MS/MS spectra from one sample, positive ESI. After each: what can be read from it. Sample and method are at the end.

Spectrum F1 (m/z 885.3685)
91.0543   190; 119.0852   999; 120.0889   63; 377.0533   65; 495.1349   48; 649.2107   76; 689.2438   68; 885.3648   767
Tentatively CC(C)(c1ccccc1)c1ccc(OP2(=O)OCC3(CO2)COP(=O)(Oc2ccc(C(C)(C)c4ccccc4)cc2C(C)(C)c2ccccc2)OC3)c(C(C)(C)c2ccccc2)c1 (C53H58O8P2, [M+H]+). A better scan would help confirm this. Confidence 0.52. tR 17.9 min.
Chance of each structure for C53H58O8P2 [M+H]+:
- CC(C)(c1ccccc1)c1ccc(OP2(=O)OCC3(CO2)COP(=O)(Oc2ccc(C(C)(C)c4ccccc4)cc2C(C)(C)c2ccccc2)OC3)c(C(C)(C)c2ccccc2)c1 0.52
- other 0.48

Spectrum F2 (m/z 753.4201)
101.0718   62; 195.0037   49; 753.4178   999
Reads as siloxane background ion. A better scan would help confirm this. Confidence 0.93. tR 19.3 min.

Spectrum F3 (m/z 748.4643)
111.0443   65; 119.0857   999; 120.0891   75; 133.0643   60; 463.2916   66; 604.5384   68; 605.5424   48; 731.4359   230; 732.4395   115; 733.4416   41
Neutral losses: NH3 to 731.4359. By mass alone: 119.0857 C9H11+, 111.0443 C6H7O2+. tR 19.3 min.

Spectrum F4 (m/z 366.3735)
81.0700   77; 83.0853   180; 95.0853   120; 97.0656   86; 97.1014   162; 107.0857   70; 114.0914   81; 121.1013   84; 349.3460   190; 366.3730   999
Neutral losses: NH3 to 349.3460. C24H48NO+; most likely C24H47NO as [M+H]+. No structure assigned. Confidence 0.93. tR 19.2 min.

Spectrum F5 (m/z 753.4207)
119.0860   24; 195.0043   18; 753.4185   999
Reads as siloxane background ion. A better scan would help confirm this. Confidence 0.92. tR 19.2 min.

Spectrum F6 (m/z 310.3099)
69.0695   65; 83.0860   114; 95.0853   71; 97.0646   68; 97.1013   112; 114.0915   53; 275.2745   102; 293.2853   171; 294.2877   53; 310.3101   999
Ion formula C20H40NO+; adduct and structure open. Confidence 1.00. tR 16.4 min.

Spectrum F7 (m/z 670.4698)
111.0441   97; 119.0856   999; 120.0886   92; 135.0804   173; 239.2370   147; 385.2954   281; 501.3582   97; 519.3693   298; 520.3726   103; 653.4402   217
Ion formula probably C40H64NO7+. Confidence 0.70. tR 19.1 min.
Chance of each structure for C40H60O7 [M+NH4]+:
- CCCCCCCCCCCCCCCC(=O)OCC(O)C1OC(c2ccc(C)c(C)c2)OC2COC(c3ccc(C)c(C)c3)OC21 (in silico) 0.11
- CCCCCCCCCCCCCCCC(=O)OC(CO)C1OC(c2ccc(C)c(C)c2)OC2COC(c3ccc(C)c(C)c3)OC21 (in silico) 0.03
- other 0.86

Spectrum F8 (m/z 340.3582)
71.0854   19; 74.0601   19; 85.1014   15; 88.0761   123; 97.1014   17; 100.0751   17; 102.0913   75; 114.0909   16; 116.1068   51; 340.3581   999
[M+H]+ of C22H45NO; a weak lead is Docosanamide, CCCCCCCCCCCCCCCCCCCCCC(N)=O or something close to it. Confidence 0.67. tR 19.1 min.
Chance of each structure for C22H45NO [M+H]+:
- Docosanamide, CCCCCCCCCCCCCCCCCCCCCC(N)=O 0.67
- amylamine-C17:0, CCCCCCCCCCCCCCCCC(=O)NCCCCC 0.04
- other 0.29

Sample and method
Organism or sample type: Burkholderia
Instrument: impact
Preparation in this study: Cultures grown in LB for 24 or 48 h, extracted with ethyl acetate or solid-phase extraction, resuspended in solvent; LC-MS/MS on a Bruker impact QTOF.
Medium: LB
Time: 24 h
Extract: solid-phase extraction
Project: Burkholderia trimethoprim LB
Tags: Burkholderia, Trimethoprim
